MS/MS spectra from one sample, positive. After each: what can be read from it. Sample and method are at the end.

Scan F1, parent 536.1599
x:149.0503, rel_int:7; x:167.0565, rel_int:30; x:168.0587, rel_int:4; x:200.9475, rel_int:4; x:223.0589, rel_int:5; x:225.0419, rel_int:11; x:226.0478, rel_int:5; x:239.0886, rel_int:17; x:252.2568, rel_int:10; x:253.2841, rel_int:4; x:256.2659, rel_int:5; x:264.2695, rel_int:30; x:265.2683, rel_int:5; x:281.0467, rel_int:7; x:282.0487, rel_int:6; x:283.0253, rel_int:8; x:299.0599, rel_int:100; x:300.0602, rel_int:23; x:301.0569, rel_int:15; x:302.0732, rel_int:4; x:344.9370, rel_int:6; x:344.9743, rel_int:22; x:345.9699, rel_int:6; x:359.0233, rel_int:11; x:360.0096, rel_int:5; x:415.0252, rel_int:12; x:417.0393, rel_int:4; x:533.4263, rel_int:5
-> Reads as siloxane background ion. It comes off at 9.3 min.

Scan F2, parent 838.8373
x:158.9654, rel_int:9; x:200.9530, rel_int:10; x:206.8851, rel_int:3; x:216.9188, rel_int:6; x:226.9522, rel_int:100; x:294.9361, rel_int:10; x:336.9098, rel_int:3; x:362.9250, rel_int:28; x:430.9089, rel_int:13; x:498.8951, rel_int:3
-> Likely salt cluster ion: C12H8O20F6Na11+. It comes off at 9.7 min.

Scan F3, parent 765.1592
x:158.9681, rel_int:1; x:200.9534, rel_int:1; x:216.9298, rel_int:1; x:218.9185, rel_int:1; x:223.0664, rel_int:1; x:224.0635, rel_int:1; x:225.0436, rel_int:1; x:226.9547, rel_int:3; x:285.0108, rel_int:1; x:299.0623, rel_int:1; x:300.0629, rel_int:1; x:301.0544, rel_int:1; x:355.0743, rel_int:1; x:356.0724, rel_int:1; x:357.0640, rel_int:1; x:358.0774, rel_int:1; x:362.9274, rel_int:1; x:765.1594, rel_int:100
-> Reads as siloxane background ion. A better scan would help confirm this. It comes off at 9.5 min.

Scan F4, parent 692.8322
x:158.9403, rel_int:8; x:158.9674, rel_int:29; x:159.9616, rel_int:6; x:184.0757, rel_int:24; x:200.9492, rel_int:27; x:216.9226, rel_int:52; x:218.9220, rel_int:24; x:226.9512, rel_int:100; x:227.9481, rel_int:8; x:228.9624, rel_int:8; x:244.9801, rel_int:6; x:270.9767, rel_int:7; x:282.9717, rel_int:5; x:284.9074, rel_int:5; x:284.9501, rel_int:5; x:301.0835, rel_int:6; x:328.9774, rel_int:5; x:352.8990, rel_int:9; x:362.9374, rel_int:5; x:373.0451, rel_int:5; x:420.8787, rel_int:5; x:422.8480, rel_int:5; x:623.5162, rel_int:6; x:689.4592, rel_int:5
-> Reads as inorganic or metal-containing ion. It comes off at 9.9 min.

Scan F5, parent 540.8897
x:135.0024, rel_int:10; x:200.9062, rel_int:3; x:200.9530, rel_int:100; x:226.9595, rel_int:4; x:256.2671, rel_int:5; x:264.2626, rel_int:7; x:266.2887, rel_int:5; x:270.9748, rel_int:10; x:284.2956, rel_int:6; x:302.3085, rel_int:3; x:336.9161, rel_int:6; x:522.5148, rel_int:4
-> Reads as inorganic or metal-containing ion. It comes off at 9.6 min.

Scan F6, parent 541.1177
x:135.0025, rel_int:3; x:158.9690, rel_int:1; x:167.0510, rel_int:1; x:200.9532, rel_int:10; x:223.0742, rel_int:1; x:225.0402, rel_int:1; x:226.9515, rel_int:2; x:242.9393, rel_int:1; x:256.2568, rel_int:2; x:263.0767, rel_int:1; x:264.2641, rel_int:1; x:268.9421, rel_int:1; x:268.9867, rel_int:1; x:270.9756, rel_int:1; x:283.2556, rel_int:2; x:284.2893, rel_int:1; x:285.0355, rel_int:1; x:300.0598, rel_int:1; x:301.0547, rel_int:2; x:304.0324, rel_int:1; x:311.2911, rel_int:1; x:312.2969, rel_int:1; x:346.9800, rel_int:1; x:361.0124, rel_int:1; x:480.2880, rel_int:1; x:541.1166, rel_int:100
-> Reads as siloxane background ion. A better scan would help confirm this. It comes off at 9.3 min.

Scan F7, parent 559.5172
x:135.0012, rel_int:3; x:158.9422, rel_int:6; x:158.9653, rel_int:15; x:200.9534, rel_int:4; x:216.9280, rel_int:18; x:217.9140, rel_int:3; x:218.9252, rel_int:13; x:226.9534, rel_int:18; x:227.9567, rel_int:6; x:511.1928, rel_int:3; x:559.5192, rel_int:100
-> Reads as inorganic or metal-containing ion. A better scan would help confirm this. It comes off at 9.9 min.

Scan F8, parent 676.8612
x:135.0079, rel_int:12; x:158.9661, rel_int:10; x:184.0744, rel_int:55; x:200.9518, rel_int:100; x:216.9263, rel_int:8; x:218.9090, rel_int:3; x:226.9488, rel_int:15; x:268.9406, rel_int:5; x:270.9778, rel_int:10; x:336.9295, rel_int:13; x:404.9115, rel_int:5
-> Reads as inorganic or metal-containing ion. It comes off at 9.7 min.

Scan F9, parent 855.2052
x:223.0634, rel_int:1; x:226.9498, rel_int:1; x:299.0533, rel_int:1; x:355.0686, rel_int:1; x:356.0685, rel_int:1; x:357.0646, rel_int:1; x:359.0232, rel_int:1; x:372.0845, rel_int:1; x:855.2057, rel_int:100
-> Reads as siloxane background ion. It comes off at 9.3 min.

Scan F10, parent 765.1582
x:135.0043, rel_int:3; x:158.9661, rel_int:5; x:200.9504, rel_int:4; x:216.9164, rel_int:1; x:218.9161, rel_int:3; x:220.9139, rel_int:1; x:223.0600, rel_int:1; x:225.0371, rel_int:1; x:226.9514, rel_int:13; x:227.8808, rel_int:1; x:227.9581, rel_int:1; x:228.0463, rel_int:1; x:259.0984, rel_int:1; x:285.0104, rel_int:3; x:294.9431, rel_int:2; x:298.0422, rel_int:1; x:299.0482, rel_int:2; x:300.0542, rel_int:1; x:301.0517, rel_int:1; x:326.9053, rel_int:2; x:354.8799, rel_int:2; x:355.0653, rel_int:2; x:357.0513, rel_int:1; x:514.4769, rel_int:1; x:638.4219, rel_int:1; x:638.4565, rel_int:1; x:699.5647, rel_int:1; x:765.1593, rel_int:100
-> Reads as siloxane background ion. A better scan would help confirm this. It comes off at 9.5 min.

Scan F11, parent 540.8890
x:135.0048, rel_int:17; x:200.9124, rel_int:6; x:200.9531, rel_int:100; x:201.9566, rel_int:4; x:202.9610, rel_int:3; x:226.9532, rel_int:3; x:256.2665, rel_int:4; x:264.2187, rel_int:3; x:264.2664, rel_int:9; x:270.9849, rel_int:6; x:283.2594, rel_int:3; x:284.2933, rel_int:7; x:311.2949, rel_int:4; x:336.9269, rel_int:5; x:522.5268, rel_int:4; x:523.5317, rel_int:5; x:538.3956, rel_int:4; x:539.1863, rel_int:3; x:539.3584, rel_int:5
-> Reads as inorganic or metal-containing ion. It comes off at 9.6 min.

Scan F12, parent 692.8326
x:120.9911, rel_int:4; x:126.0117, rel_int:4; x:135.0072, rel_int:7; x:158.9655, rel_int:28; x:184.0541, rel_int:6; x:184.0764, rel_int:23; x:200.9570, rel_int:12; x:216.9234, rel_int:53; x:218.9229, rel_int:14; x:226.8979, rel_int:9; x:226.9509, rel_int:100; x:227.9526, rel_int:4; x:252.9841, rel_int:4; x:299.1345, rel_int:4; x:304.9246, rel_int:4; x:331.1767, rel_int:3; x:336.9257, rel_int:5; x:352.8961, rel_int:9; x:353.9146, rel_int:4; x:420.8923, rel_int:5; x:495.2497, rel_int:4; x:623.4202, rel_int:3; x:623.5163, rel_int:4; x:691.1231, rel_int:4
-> Reads as inorganic or metal-containing ion. It comes off at 9.9 min.

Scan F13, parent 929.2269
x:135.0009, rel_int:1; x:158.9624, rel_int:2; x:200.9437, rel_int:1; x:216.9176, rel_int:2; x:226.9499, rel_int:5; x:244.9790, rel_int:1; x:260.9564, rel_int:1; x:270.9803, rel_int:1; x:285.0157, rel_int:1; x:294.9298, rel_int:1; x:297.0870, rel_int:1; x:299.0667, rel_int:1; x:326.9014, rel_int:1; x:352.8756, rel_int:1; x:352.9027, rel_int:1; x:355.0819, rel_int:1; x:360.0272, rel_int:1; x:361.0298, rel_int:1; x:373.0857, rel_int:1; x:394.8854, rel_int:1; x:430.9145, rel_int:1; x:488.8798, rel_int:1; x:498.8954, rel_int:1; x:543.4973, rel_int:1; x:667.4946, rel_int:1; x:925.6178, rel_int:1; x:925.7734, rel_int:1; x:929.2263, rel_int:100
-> Reads as siloxane background ion. A better scan would help confirm this. It comes off at 9.7 min.

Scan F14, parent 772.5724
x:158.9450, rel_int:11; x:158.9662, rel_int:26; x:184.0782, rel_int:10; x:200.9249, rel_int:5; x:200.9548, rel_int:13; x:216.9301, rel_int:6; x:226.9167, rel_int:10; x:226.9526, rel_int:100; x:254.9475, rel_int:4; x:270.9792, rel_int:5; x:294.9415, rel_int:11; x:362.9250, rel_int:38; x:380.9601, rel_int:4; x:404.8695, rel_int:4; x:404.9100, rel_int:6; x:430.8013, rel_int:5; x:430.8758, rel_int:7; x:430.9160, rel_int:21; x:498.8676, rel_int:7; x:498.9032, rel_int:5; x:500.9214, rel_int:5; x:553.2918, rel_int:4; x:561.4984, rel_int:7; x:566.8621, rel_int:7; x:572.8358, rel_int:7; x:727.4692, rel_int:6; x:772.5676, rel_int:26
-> Best ion formula, uncertain: C43H81NO8P+. The selected precursor is its M+2 isotope peak. It comes off at 9.4 min.

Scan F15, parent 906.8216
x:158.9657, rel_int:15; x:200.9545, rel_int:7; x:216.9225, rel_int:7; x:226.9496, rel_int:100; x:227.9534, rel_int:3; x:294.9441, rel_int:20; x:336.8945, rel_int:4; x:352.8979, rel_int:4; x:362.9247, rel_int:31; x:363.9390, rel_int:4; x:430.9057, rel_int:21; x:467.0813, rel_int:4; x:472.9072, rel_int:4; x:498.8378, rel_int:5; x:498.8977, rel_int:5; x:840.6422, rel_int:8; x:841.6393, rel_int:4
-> Likely salt cluster ion: C13H13O26Na14+. It comes off at 9.9 min.

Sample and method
Source given for the study: animalia
Mass spectrometer: maXis
Preparation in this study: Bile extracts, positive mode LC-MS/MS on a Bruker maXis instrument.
Material: bile
Method: positive mode LC-MS/MS, maXis
Dataset: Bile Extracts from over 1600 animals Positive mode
Tags: Bile Acids, Animals, Bile Salts
Repository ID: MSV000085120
